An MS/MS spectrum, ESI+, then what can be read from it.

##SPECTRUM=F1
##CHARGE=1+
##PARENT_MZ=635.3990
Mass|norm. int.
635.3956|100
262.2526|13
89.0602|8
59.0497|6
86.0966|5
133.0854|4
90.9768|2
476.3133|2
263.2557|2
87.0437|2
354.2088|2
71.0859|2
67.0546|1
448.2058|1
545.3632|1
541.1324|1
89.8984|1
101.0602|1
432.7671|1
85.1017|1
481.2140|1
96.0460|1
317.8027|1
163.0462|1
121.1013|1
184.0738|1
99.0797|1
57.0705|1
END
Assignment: Fragments with one fitting formula: 121.1013 C9H13+, 101.0602 C5H9O2+, 89.0602 C4H9O2+, 86.0966 C5H12N+, 85.1017 C6H13+, 71.0859 C5H11+, 67.0546 C5H7+, 59.0497 C3H7O+, 57.0705 C4H9+. Commonly read as 89.0602 (polyethylene glycol unit), though other structures fit. It comes off at 56.3 min.

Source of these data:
Species: Bathymodiolus gladius
MS platform: Q Exactive
Study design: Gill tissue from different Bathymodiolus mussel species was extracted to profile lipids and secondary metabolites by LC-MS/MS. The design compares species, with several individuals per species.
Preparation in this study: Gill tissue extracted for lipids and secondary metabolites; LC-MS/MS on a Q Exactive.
Sample metadata: material: gill tissue
Project: Bathymodiolus comp
